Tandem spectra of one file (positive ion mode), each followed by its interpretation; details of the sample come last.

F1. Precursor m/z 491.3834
strong (>30%): 491.3832 [C29H51N2O4+ (precursor)] 86.0962 [C5H12N+]
medium (5-30%): 473.3741 [C29H49N2O3+] 455.3632 [C29H47N2O2+] 295.3278 232.1816 [C16H24O+•] 219.0838 242.2213 54.8956 222.8904 71.9655
Assignment: Tentative composition C29H51N2O4+. RT = 3.9 min.
Candidates for C29H50N2O4 [M+H]+, with the chance of each: CC(CCC(=O)NCCCN(C)C)C1CCC2C3C(O)CC4CC(O)C=CC4(C)C3CC(O)C12C (19%) | CC(CCC(=O)NCCCCCN)C1CCC2C3C(O)CC4CC(=O)CCC4(C)C3CC(O)C12C (in silico) (9%) | not listed (72%)

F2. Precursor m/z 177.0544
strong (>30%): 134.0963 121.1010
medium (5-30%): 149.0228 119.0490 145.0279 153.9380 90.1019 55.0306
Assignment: Tentative composition C10H9O3+. The call may need more than this one scan. RT = 5.0 min

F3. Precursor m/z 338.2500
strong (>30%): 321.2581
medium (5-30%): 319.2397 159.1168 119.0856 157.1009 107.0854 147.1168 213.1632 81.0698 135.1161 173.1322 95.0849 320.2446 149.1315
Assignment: By mass alone: 147.1168 C11H15+, 135.1161 C10H15+, 119.0856 C9H11+, 107.0854 C8H11+, 95.0849 C7H11+, 81.0698 C6H9+. No formula scored well. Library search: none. RT = 5.3 min

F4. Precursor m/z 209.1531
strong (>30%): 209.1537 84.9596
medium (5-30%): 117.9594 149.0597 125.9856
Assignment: Tentative composition C13H21O2+. RT = 5.7 min

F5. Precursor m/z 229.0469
strong (>30%): 155.0103 [C3H8O5P+] 98.9842 [H4O4P+]
medium (5-30%): 112.9896 82.9794 73.9460
Assignment: Ion C6H14O7P+, likely [M+H]+ of C6H13O7P; structure open. RT = 6.7 min.
Candidates for C6H13O7P [M+H]+, with the chance of each: O=P1(OC(CO)CO)OCC(O)CO1 (11%) | O=P1(OCC(O)CO)OCC(O)CO1 (5%) | not listed (84%)

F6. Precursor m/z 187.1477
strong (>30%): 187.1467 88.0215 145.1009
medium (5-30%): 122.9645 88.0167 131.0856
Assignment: Ion formula C14H19+; adduct and structure open. This scan alone may not settle the call. RT = 7.0 min

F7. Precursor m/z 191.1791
strong (>30%): 191.1788 [C14H23+ (precursor)] 148.1118 121.1011 [C9H13+] 95.0854 [C7H11+] 135.1165 [C10H15+]
medium (5-30%): 107.0854 [C8H11+] 109.1012 [C8H13+] 69.0700 [C5H9+] 93.0699 [C7H9+] 149.1320 [C11H17+] 174.1274
weak (<5%): 83.0855 [C6H11+] 97.1011 [C7H13+] 79.0544 [C6H7+]
Assignment: Ion formula C14H23+; adduct and structure open. RT = 7.7 min

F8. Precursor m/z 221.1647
strong (>30%): 221.1644 [C13H21N2O+ (precursor)] 162.1279 [C11H16N+]
medium (5-30%): 120.0811 [C8H10N+] 156.9689 177.1553 200.9103
Assignment: Ion C13H21N2O+, likely [M+H]+ of C13H20N2O; structure open. RT = 10.3 min

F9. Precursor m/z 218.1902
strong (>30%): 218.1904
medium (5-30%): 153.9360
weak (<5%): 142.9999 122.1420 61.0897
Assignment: Tentative composition C15H24N+. RT = 10.5 min

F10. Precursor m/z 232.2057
strong (>30%): 232.2057 [C16H26N+ (precursor)]
medium (5-30%): 174.1270 [C12H16N+] 104.0083 60.0498
Assignment: Ion C16H26N+, likely [M+H]+ of C16H25N; structure open. RT = 10.7 min

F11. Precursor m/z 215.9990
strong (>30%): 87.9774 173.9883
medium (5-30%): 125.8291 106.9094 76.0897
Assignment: Reads as inorganic or metal-containing ion. RT = 10.8 min

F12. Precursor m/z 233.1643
strong (>30%): 233.1645 [C14H21N2O+ (precursor)] 174.1276 [C12H16N+]
medium (5-30%): 148.0844 190.1591 [C13H20N+] 104.0083 162.1274 [C11H16N+] 105.0038 87.9767 148.1119 [C10H14N+]
Assignment: Ion C14H21N2O+, likely [M+H]+ of C14H20N2O; structure open. RT = 11.7 min

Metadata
Sample origin: Rattus norvegicus
MS platform: Q Exactive
Material: cecum
Extract: 50% MeOH
Method: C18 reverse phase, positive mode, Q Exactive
Setting: site MI
Title: CMI - SEED - Cecum Metabolomics
Accession: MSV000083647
